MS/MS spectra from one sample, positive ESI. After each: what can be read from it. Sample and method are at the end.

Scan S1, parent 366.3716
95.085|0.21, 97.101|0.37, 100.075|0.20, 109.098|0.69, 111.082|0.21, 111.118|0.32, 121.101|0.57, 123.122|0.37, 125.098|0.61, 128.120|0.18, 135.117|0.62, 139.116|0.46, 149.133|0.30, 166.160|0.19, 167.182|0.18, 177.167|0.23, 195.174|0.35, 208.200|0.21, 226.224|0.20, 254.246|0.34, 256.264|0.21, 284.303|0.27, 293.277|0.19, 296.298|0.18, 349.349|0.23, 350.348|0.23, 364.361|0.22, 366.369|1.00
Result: Fragments with one fitting formula: 166.160 C11H20N+, 149.133 C11H17+, 135.117 C10H15+, 121.101 C9H13+, 111.118 C8H15+, 97.101 C7H13+, 95.085 C7H11+. Retention 8.9 min.

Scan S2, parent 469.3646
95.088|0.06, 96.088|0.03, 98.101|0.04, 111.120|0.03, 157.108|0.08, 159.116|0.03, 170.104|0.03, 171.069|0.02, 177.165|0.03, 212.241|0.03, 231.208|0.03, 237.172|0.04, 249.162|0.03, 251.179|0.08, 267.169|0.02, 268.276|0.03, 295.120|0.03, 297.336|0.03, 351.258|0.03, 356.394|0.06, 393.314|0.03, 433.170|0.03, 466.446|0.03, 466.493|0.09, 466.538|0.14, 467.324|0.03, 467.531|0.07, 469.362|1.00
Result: Fragments with one fitting formula: 170.104 C6H12N5O+, 159.116 C12H15+. Retention 8.7 min.

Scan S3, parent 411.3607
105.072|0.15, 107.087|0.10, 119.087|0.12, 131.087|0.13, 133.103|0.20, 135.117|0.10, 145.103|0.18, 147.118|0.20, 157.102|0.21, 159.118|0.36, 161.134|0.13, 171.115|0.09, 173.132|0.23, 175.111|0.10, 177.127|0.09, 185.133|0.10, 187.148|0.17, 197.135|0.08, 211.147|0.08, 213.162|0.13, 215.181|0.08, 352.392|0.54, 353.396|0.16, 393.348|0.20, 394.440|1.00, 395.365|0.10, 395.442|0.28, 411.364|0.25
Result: Ion formula probably C29H47O+. Another ion of the same compound would help confirm this. Some main peaks are unassigned, so the spectrum may be mixed. Retention 8.6 min.

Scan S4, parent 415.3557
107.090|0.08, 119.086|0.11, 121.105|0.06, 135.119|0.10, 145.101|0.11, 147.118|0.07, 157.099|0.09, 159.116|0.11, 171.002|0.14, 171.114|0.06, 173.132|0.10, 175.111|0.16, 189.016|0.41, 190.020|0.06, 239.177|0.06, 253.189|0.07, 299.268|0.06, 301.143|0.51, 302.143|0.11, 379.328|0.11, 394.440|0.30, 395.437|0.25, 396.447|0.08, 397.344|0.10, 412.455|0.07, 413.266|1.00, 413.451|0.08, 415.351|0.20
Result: The ion is C28H47O2+. This scan alone may not settle the call. Some main peaks are unassigned, so the spectrum may be mixed. Retention 8.4 min.

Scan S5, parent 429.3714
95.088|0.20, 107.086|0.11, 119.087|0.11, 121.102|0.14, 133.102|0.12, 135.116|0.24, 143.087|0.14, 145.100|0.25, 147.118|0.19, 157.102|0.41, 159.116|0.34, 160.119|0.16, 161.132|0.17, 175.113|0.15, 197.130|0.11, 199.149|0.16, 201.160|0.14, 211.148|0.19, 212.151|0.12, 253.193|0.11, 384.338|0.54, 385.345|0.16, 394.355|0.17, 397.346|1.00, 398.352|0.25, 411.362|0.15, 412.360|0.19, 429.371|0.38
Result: C29H49O2+; most likely C29H48O2 as [M+H]+. No structure assigned. Retention 8.7 min.

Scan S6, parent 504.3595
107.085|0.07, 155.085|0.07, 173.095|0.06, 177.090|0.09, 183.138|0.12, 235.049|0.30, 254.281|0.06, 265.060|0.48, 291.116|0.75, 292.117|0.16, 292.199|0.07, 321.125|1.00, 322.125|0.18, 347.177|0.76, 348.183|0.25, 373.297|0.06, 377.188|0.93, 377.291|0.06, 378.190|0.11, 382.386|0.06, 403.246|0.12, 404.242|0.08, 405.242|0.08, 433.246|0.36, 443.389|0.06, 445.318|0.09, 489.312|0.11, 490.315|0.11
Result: Ion formula probably C30H51NO3P+. Some main peaks are unassigned, so the spectrum may be mixed. Retention 8.5 min.

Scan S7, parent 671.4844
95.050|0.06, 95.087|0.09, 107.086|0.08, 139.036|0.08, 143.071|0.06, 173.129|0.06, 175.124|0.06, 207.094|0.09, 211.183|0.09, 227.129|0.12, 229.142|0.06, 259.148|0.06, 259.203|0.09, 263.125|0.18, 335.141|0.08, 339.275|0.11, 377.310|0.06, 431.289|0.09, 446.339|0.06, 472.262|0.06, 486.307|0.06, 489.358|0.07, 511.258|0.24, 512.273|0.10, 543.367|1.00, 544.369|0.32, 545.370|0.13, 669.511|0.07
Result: Fragments with one fitting formula: 143.071 C7H11O3+, 107.086 C8H11+, 95.050 C6H7O+. Retention 9.0 min.

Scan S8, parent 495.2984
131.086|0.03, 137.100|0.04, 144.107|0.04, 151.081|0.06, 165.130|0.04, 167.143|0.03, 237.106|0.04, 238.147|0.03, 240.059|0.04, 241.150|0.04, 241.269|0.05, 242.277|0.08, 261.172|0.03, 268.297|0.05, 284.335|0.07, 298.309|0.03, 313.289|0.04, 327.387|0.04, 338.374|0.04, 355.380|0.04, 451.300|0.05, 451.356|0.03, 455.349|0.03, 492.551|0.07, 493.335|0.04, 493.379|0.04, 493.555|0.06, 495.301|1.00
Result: The ion is C29H45NaO3P+. Another ion of the same compound would help confirm this. Retention 8.5 min.

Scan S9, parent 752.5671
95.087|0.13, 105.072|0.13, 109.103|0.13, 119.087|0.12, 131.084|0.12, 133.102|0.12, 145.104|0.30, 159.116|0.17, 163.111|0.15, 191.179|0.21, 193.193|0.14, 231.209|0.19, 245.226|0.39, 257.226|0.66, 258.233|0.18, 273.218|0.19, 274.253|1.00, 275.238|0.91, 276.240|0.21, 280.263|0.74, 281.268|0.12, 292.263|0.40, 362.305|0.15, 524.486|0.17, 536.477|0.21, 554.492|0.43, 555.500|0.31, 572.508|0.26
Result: Probably HexCer 37:4;O3, C43H77NO9, as [M+H]+. Estimated probability 0.78. Retention 8.3 min.
Peaks: 133.102 = C10H13+ | 163.111 = C11H15O+ | 191.179 = C14H23+ | 245.226 = C18H29+ | 257.226 = C19H29+ | 274.253 = C19H32N+ | 275.238 = C19H31O+ | 280.263 = C18H34NO+ | 292.263 = C19H34NO+ | 362.305 = C23H40NO2+ | 524.486 = C36H62NO+ | 554.492 = C37H64NO2+ loss of C6H14O7 | 555.500 = C34H67O5+ loss of C9H11NO4

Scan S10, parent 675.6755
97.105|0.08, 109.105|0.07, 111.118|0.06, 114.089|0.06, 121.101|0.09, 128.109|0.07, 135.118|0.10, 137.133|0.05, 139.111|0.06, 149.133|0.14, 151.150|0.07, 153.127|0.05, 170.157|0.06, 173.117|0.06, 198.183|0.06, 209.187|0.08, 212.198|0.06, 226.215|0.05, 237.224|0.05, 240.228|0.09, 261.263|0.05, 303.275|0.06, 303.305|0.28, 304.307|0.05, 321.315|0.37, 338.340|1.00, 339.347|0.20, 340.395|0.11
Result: Ion formula probably C44H87N2O2+. Another ion of the same compound would help confirm this. Retention 8.4 min.

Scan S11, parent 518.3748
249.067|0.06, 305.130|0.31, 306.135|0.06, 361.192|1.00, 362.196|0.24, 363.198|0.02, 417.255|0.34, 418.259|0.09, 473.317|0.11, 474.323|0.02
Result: Precursor loses C2H7N to 473.317. Tentative formulas, best first: C31H53NO3P+ (71% of fragment height). Retention 8.4 min.

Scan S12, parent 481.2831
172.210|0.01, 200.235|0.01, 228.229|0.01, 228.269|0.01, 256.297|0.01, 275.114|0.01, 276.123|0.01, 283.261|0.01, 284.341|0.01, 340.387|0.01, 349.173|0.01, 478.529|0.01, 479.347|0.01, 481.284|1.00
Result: The ion is C28H43NaO3P+. Another ion of the same compound would help confirm this. Retention 8.5 min.

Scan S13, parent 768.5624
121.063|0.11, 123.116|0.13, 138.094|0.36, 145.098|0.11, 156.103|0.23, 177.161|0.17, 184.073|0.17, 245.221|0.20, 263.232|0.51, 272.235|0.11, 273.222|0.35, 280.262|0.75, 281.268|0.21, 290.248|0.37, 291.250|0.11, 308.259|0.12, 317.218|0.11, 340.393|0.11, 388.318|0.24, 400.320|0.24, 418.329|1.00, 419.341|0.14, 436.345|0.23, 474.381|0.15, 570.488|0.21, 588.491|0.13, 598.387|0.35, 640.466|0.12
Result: Fragments with one fitting formula: 156.103 C8H14NO2+, 123.116 C9H15+. Retention 8.3 min.

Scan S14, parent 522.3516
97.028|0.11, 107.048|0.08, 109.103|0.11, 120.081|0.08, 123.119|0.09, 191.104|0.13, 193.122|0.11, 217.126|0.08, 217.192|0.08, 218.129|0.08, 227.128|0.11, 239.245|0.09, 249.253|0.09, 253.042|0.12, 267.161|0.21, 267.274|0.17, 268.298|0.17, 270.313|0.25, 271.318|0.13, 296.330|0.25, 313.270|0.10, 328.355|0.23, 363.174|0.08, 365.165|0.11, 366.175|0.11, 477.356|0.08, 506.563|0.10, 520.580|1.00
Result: Fragments with one fitting formula: 120.081 C8H10N+. Retention 8.9 min.

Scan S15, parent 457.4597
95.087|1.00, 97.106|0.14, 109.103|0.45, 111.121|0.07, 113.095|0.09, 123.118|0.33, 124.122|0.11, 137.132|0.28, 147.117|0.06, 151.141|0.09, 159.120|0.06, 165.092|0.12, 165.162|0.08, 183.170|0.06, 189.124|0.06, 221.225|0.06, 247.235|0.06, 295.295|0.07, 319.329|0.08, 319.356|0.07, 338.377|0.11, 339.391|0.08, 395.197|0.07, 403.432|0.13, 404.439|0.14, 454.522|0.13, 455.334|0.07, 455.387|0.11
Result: The ion is C29H61O3+. This scan alone may not settle the call. Retention 9.0 min.

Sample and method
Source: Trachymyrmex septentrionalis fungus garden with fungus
Instrument: maXis
Material: fungus garden
Strain: JKS1884
Extract: dichloromethane-methanol 2:1
Method: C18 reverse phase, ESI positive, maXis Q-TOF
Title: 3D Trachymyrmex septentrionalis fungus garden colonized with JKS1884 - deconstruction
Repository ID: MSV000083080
